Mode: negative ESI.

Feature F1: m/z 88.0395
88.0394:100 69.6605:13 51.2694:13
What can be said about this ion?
Best ion formula, uncertain: C3H6NO2-. May be an in-source fragment. Eluted at 74 s. Collision energy 57.

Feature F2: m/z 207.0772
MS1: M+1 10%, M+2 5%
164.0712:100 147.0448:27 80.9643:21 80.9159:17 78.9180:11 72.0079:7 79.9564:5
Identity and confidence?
Likely N-carbamoylphenylalanine, NC(=O)NC(Cc1ccccc1)C(=O)O (C10H12N2O3, [M-H]-). Likely class: Carboxylic acids and derivatives. Eluted at 74 s. Collision energy 57.
Chance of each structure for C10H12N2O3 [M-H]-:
- N-carbamoylphenylalanine, NC(=O)NC(Cc1ccccc1)C(=O)O: 0.77
- other: 0.23
Annotated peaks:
- 72.0079 = C2H2NO2- (C8H9NO lost)
- 147.0448 = C9H7O2- (piece *C(Cc1ccccc1)C(=O)O)
- 164.0712 = C9H10NO2- (HNCO lost)

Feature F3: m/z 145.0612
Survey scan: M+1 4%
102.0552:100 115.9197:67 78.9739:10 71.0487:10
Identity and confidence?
Best ion formula, uncertain: C5H9N2O3-. Eluted at 75 s. Collision energy 57.
Chance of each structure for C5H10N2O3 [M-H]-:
- 4-Ureido-butyric acid, NC(=O)NCCCC(=O)O: 0.15
- 2-(carbamoylamino)butanoic acid, CCC(NC(N)=O)C(=O)O: 0.05
- other: 0.80
Annotated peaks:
- 71.0487 = C4H7O- (CH2N2O2 lost)
- 102.0552 = C4H8NO2- (HNCO lost)

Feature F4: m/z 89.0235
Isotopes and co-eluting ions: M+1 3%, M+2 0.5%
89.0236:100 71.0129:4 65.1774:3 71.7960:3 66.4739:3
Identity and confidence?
Ion formula C3H5O3-; adduct and structure open. This scan alone may not settle the call. Eluted at 75 s. Collision energy 57.

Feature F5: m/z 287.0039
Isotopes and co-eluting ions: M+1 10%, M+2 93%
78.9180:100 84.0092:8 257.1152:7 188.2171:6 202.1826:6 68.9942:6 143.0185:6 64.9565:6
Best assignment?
Tentatively Propallylonal, C=C(Br)CC1(C(C)C)C(=O)NC(=O)NC1=O (C10H13BrN2O3, [M-H]-). This scan alone may not settle the call. Eluted at 76 s. Collision energy 57.
Chance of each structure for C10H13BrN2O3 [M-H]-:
- Propallylonal, C=C(Br)CC1(C(C)C)C(=O)NC(=O)NC1=O: 0.61
- other: 0.39
Annotated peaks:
- 78.9180 = Br-
- 84.0092 = C3H2NO2-

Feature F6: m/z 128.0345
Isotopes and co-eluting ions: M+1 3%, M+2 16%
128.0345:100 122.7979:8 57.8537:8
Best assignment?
Best ion formula, uncertain: C5H6NO3-. This scan alone may not settle the call. Eluted at 76 s. Collision energy 57.

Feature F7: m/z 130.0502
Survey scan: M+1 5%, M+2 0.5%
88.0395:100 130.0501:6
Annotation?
Ion formula C5H8NO3-; adduct and structure open. This scan alone may not settle the call. Eluted at 77 s. Collision energy 57.
Chance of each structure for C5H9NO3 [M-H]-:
- N-acetylalanine, CC(=O)NC(C)C(=O)O: 0.20
- N-Acetyl-beta-alanine, CC(=O)NCCC(=O)O: 0.03
- other: 0.77
Annotated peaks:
- 88.0395 = C3H6NO2- (C2H2O lost)
- 130.0501 = C5H8NO3- precursor

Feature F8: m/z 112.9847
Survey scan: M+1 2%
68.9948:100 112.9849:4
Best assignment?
Likely Trifluoroacetic acid, O=C(O)C(F)(F)F (C2HF3O2, [M-H]-). Likely class: Carboxylic acids and derivatives. This scan alone may not settle the call. Eluted at 77 s. Collision energy 57.
Chance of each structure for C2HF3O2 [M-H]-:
- Trifluoroacetic acid, O=C(O)C(F)(F)F: 0.77
- other: 0.23
Annotated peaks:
- 68.9948 = CF3- (CO2 lost)
- 112.9849 = C2F3O2- precursor

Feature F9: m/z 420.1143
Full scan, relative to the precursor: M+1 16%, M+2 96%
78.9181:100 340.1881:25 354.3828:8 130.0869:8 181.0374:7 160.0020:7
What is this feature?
Best ion formula, uncertain: C17H23BrN7O-. This scan alone may not settle the call. Eluted at 78 s. Collision energy 57.
Annotated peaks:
- 78.9181 = Br-
- 340.1881 = C17H22N7O- (HBr lost)

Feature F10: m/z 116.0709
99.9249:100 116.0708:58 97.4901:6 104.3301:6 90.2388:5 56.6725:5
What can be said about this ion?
Ion formula C5H10NO2-; adduct and structure open. This scan alone may not settle the call. The spectrum may be mixed. Eluted at 78 s. Collision energy 57.

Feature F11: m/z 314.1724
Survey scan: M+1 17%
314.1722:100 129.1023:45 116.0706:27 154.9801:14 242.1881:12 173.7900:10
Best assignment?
Likely formula C14H25N3O5 ([M-H]-, ion C14H24N3O5-). Eluted at 78 s. Collision energy 57.
Annotated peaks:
- 116.0706 = C5H10NO2- (C9H14N2O3 lost)
- 129.1023 = C6H13N2O- (C8H11NO4 lost)
- 242.1881 = C12H24N3O2- (C2O3 lost)
- 314.1722 = C14H24N3O5- precursor

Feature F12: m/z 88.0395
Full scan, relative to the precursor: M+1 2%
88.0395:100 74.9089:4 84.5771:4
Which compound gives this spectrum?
Best ion formula, uncertain: C3H6NO2-. May be an in-source fragment. Eluted at 79 s. Collision energy 57.

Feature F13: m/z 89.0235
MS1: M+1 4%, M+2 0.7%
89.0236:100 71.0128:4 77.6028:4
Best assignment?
Likely formula C3H6O3 ([M-H]-, ion C3H5O3-). This scan alone may not settle the call. Eluted at 79 s. Collision energy 57.
Chance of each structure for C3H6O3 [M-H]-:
- Lactic acid, CC(O)C(=O)O: 0.30
- Glyceraldehyde, O=CC(O)CO: 0.21
- other: 0.49
Annotated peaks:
- 71.0128 = C3H3O2- (H2O lost)
- 89.0236 = C3H5O3- precursor

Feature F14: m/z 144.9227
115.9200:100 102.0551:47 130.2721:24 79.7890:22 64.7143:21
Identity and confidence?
Likely inorganic or metal-containing ion. This scan alone may not settle the call. The spectrum may be mixed. Eluted at 79 s. Collision energy 57.

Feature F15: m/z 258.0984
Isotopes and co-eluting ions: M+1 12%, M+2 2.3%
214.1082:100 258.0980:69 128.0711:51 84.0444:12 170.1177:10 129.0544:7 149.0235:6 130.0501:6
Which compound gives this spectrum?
Best ion formula, uncertain: C11H16NO6-. Eluted at 79 s. Collision energy 57.
Chance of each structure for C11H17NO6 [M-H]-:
- 2-(oxane-2-carbonylamino)pentanedioic acid, O=C(O)CCC(NC(=O)C1CCCCO1)C(=O)O: 0.05
- O=C(O)CCC(C(=O)O)N1CCCCC1C(=O)O (in silico): 0.04
- 2-[(2-methyloxolane-2-carbonyl)amino]pentanedioic acid, CC1(C(=O)NC(CCC(=O)O)C(=O)O)CCCO1: 0.04
- other: 0.87
Annotated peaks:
- 84.0444 = C4H6NO- (C7H10O5 lost)
- 128.0711 = C6H10NO2- (C5H6O4 lost)
- 129.0544 = C6H9O3- (C5H7NO3 lost)
- 130.0501 = C5H8NO3- (C6H8O3 lost)
- 149.0235 = C8H5O3- (C3H11NO3 lost)
- 170.1177 = C9H16NO2- (C2O4 lost)
- 214.1082 = C10H16NO4- (CO2 lost)
- 258.0980 = C11H16NO6- precursor

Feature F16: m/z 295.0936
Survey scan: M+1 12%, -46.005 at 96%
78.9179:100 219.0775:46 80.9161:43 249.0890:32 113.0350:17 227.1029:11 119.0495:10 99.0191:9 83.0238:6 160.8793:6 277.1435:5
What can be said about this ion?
Best ion formula, uncertain: C13H15N2O6-. Eluted at 80 s. Collision energy 57.

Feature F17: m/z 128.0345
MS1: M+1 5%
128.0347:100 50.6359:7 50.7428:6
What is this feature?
Ion formula C5H6NO3-; adduct and structure open. This scan alone may not settle the call. Eluted at 80 s. Collision energy 57.

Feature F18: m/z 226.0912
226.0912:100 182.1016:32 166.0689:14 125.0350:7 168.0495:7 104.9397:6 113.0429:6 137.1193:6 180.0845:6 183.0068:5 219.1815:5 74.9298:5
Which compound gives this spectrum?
Best ion formula, uncertain: C7H16NO7-. This scan alone may not settle the call. Eluted at 81 s. Collision energy 57.

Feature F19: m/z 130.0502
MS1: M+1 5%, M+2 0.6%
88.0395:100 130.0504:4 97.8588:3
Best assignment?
Ion formula C5H8NO3-; adduct and structure open. This scan alone may not settle the call. Eluted at 81 s. Collision energy 57.
Chance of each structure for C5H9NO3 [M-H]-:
- N-acetylalanine, CC(=O)NC(C)C(=O)O: 0.20
- N-Acetyl-beta-alanine, CC(=O)NCCC(=O)O: 0.07
- other: 0.73
Annotated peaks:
- 88.0395 = C3H6NO2- (C2H2O lost)
- 130.0504 = C5H8NO3- precursor

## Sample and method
Mass spectrometer: Thermo Q Exactive HF hybrid Orbitrap
Preparation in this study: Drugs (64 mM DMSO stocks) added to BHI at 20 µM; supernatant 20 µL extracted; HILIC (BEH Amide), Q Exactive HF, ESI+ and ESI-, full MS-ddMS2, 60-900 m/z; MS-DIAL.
Dose: 20 µM
Run type: medium control
Material: bacterial growth medium
Treatment: Granisetronhydrochloride
Medium: Brain Heart Infusion
Study: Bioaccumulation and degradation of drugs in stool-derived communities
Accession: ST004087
